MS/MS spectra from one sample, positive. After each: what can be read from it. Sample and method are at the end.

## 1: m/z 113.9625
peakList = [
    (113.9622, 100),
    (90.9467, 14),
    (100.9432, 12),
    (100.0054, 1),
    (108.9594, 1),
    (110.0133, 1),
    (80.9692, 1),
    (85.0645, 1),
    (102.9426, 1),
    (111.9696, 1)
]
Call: Reads as inorganic or metal-containing ion. It comes off at 14.1 min.

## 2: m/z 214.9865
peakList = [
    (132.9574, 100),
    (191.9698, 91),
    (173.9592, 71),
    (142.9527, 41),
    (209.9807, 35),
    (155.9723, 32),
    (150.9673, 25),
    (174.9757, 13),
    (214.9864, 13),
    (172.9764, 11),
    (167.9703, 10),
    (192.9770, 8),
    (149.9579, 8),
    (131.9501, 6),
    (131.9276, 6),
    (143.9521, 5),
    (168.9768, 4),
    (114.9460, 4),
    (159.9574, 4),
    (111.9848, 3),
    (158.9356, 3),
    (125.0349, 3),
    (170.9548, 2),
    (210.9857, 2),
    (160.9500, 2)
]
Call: Reads as inorganic or metal-containing ion. It comes off at 14.1 min.

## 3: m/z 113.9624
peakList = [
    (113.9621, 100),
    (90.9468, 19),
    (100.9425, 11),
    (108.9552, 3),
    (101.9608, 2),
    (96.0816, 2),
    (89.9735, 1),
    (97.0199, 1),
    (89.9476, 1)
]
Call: Probably not a sample metabolite as such: iron adduct ion, FeC2H4NO+. This scan alone may not settle the call. It comes off at 14.1 min.

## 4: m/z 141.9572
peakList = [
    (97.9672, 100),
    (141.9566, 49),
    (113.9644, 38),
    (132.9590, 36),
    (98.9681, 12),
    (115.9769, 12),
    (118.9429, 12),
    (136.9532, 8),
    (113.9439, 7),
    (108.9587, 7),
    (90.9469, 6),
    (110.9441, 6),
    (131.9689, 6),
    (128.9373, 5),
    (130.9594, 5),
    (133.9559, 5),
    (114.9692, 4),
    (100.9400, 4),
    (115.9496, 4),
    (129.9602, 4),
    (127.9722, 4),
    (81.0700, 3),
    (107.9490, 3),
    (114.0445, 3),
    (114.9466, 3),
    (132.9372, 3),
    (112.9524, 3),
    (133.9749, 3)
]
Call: Reads as inorganic or metal-containing ion. It comes off at 14.1 min.

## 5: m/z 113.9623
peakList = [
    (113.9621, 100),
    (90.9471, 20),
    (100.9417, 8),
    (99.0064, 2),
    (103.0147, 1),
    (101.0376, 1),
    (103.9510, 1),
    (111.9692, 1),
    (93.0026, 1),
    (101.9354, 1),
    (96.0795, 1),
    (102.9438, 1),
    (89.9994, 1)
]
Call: Reads as inorganic or metal-containing ion. It comes off at 14.2 min.

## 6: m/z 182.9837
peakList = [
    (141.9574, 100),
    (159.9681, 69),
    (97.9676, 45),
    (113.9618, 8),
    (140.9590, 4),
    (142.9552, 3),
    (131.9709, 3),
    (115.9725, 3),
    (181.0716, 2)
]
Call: Reads as inorganic or metal-containing ion. It comes off at 14.2 min.

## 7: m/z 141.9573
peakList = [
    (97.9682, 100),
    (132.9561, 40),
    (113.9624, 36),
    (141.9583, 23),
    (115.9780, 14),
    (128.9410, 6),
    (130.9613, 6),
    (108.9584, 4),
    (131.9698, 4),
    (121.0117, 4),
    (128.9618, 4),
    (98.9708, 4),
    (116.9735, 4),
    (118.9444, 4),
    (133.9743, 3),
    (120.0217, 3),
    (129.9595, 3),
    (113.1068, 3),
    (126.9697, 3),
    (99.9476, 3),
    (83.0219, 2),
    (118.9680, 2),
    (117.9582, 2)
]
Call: Reads as inorganic or metal-containing ion. It comes off at 14.2 min.

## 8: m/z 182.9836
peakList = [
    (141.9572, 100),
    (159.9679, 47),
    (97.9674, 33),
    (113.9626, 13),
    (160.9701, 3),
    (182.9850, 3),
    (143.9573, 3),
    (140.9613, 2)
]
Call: Reads as inorganic or metal-containing ion. It comes off at 14.2 min.

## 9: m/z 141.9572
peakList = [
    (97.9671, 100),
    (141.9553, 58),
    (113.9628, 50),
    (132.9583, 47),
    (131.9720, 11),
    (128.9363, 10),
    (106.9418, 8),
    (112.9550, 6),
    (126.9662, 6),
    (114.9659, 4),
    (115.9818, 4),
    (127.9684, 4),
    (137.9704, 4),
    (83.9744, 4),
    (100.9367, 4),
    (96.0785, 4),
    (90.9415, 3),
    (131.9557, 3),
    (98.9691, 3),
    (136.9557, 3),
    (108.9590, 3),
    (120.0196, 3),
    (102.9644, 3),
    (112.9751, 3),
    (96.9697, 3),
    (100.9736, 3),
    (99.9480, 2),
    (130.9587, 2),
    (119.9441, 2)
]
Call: Reads as inorganic or metal-containing ion. It comes off at 14.2 min.

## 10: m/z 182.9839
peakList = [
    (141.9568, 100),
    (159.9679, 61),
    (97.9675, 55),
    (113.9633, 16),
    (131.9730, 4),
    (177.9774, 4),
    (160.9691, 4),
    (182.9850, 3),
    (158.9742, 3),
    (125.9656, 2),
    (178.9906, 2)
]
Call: Reads as inorganic or metal-containing ion. It comes off at 14.2 min.

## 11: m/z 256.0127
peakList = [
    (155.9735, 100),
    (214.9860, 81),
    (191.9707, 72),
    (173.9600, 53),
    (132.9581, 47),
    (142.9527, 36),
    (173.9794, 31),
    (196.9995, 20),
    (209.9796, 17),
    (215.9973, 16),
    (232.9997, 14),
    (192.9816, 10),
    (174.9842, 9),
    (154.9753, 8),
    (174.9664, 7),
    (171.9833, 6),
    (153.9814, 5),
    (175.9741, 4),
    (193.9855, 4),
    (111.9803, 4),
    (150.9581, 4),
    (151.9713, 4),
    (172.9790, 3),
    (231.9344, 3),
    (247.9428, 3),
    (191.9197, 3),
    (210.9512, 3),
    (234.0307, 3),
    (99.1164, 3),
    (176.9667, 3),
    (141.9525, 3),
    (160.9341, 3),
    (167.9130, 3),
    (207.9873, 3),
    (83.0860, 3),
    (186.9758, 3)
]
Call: Reads as inorganic or metal-containing ion. It comes off at 14.2 min.

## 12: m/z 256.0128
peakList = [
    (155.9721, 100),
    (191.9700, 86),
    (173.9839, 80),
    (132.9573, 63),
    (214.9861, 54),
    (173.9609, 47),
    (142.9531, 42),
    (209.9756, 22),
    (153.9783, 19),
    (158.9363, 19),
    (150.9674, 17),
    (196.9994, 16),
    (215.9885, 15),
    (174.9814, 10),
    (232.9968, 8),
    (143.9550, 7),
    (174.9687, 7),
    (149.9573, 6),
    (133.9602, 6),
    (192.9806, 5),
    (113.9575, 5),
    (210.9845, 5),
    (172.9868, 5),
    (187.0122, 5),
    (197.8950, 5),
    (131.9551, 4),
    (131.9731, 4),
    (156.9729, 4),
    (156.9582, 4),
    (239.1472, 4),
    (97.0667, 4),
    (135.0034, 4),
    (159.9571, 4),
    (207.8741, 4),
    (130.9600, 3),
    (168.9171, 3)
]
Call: Reads as inorganic or metal-containing ion. It comes off at 14.2 min.

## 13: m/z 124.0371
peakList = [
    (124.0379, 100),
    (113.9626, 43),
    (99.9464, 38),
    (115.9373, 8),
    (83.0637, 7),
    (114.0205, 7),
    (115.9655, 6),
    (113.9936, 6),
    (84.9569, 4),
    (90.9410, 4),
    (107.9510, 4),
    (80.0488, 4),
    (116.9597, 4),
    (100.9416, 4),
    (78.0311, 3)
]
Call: Reads as inorganic or metal-containing ion. This scan alone may not settle the call. It comes off at 14.2 min.

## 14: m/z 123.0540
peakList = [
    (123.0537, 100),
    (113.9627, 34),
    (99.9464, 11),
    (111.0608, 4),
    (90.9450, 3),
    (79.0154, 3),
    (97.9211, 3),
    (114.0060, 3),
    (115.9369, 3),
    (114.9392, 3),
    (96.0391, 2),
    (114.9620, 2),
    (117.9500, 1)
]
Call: Ion formula probably C6H7N2O+. It comes off at 14.2 min.

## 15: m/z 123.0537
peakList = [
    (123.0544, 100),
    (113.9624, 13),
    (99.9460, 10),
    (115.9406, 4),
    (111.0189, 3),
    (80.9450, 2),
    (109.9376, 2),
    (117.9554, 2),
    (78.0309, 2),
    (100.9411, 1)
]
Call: Ion formula probably C6H7N2O+. It comes off at 14.3 min.

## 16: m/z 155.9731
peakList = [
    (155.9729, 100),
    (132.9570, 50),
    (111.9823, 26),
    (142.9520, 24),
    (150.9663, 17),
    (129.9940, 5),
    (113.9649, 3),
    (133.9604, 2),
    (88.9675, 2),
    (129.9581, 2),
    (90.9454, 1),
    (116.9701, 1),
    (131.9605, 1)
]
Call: Reads as inorganic or metal-containing ion. It comes off at 14.4 min.

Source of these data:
Species: Mus musculus
Mass spectrometer: maXis
Preparation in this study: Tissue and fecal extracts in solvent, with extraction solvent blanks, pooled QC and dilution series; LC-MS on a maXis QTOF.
Title: CalTech murine model autism study
